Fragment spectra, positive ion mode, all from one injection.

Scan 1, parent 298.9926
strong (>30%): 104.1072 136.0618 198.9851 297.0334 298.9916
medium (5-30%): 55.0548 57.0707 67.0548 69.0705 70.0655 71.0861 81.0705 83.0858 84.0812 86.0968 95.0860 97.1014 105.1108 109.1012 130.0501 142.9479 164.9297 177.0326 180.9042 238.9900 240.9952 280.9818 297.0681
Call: Fragments with one fitting formula: 95.0860 C7H11+, 86.0968 C5H12N+, 84.0812 C5H10N+, 69.0705 C5H9+, 57.0707 C4H9+. No formula scored well. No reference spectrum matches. Eluted at 21 s.

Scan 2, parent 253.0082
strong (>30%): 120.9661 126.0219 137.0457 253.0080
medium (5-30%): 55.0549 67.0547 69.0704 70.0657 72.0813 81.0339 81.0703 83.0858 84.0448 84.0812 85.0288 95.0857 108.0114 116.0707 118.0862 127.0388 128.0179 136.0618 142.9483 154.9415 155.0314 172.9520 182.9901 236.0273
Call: Losses from the precursor: H3PO4 to 155.0314, C5H8O4 to 120.9661. No formula scored well. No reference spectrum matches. Eluted at 22 s.

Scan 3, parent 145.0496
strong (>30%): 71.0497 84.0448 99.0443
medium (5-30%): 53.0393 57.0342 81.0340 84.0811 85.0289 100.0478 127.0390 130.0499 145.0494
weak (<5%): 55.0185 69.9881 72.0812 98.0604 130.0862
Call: Losses from the precursor: H2O to 127.0390, CH2O2 to 99.0443, C2H2O3 to 71.0497. Fragments with one fitting formula: 99.0443 C5H7O2+, 85.0289 C4H5O2+, 84.0448 C4H6NO+, 81.0340 C5H5O+, 71.0497 C4H7O+. No formula scored well. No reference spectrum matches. Eluted at 22 s.

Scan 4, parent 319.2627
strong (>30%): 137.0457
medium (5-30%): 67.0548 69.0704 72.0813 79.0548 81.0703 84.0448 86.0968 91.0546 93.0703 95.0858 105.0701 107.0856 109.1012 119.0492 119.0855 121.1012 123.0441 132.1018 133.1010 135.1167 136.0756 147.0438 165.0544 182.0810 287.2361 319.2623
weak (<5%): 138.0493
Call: Ion formula probably C21H35O2+. Much of the strong signal is not assigned to this ion. Eluted at 23 s.

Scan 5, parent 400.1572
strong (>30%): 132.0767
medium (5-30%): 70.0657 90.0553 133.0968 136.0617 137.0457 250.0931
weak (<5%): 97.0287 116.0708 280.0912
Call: Fragments with one fitting formula: 133.0968 C5H13N2O2+, 90.0553 C3H8NO2+, 70.0657 C4H8N+. No formula scored well. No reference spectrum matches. Eluted at 23 s.

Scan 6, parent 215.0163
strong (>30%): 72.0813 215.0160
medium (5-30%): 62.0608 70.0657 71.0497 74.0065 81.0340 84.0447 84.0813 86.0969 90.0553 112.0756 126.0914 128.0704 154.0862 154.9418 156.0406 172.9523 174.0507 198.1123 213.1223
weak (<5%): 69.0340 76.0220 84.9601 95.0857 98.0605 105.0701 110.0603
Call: No formula scored well. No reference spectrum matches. Eluted at 23 s.

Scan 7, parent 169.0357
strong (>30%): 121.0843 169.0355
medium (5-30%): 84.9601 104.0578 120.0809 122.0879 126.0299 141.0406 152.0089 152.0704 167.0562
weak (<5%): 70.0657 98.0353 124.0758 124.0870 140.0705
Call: Losses from the precursor: CO to 141.0406, HNCO to 126.0299. Ion formula probably C5H5N4O3+. Eluted at 24 s.

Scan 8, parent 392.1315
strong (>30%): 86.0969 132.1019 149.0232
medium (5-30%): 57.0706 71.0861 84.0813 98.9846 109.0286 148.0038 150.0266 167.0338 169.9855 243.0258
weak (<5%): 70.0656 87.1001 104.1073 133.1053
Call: Fragments with one fitting formula: 86.0969 C5H12N+, 84.0813 C5H10N+, 71.0861 C5H11+, 57.0706 C4H9+. Tentative formulas, best first: C17H23NNaO8+, score 0.12; C14H27KNO9+, score 0.09. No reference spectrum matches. Eluted at 24 s.

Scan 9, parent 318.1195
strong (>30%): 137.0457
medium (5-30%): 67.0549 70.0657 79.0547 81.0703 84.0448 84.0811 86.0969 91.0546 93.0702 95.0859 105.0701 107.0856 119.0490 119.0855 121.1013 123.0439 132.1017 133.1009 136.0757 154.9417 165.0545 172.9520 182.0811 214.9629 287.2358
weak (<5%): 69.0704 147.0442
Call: Fragments with one fitting formula: 121.1013 C9H13+, 93.0702 C7H9+, 91.0546 C7H7+, 86.0969 C5H12N+, 81.0703 C6H9+. No formula scored well. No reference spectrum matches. Eluted at 25 s.

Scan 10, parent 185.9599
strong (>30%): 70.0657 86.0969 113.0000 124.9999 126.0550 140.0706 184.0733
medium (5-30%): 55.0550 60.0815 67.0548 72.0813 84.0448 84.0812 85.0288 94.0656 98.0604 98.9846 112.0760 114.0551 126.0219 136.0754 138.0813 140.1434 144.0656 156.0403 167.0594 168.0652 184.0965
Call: No formula scored well. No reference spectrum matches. Eluted at 25 s.

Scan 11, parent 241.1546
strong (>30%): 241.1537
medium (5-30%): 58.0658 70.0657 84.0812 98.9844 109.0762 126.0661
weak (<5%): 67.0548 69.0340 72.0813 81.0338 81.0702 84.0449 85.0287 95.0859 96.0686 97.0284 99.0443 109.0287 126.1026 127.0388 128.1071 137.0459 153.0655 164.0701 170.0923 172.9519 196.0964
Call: Losses from the precursor: C2H7N to 196.0964. Ion formula probably C12H21N2O3+. Eluted at 25 s.
Structure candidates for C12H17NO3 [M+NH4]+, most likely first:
  Ethamivan, CCN(CC)C(=O)c1ccc(O)c(OC)c1: 0.43
  something else: 0.57

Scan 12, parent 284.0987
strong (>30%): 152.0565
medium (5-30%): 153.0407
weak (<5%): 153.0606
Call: Losses from the precursor: C5H8O4 to 152.0565. [M+H]+ of C10H13N5O5; best candidate, uncertain: Guanosine, Nc1nc2c(ncn2C2OC(CO)C(O)C2O)c(=O)[nH]1. Eluted at 25 s.
Structure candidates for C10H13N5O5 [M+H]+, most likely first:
  Guanosine, Nc1nc2c(ncn2C2OC(CO)C(O)C2O)c(=O)[nH]1: 0.65
  something else: 0.35

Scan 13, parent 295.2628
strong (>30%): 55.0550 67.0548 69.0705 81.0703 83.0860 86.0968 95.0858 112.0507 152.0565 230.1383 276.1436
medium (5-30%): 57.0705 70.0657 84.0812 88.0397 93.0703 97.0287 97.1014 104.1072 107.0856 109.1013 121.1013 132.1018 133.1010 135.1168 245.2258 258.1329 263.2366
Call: Losses from the precursor: CH4O to 263.2366. Fragments with one fitting formula: 95.0858 C7H11+, 86.0968 C5H12N+, 81.0703 C6H9+, 69.0705 C5H9+, 67.0548 C5H7+. No formula scored well. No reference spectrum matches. Eluted at 26 s.

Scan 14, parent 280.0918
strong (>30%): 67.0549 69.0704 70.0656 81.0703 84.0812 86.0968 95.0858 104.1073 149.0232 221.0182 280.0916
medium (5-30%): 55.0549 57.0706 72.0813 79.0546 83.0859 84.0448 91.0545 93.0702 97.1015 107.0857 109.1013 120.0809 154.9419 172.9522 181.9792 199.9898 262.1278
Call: Losses from the precursor: C3H9N to 221.0182. Likely Glycero-3-phosphocholine, C[N+](C)(C)CCOP(=O)([O-])OCC(O)CO (C8H20NO6P, [M+Na]+). A better scan would help confirm this. Eluted at 26 s.
Structure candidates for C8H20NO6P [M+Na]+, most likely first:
  Glycero-3-phosphocholine, C[N+](C)(C)CCOP(=O)([O-])OCC(O)CO: 0.77
  beta-glycerylphosphocholine, C[N+](C)(C)CCOP(=O)([O-])OC(CO)CO: 0.05
  something else: 0.18

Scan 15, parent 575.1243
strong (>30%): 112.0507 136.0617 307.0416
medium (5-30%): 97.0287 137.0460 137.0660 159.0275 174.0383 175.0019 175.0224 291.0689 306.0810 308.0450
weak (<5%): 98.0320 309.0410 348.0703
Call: Fragments with one fitting formula: 112.0507 C4H6N3O+, 97.0287 C5H5O2+. No formula scored well. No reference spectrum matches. Eluted at 27 s.

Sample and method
Sample origin: Mus musculus
Instrument: Q Exactive Plus
Preparation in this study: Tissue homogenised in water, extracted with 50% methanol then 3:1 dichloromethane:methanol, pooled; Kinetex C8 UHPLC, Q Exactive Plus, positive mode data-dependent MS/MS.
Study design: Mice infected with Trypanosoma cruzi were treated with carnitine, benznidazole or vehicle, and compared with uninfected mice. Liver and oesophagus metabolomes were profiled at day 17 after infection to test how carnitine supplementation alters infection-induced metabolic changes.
Sample: material: oesophagus; method: C8 column, positive mode, Q Exactive Plus; health: acute Chagas disease; time: 17 days after infection; strain: C3H/HeJ; treatment: infected, benznidazole
Title: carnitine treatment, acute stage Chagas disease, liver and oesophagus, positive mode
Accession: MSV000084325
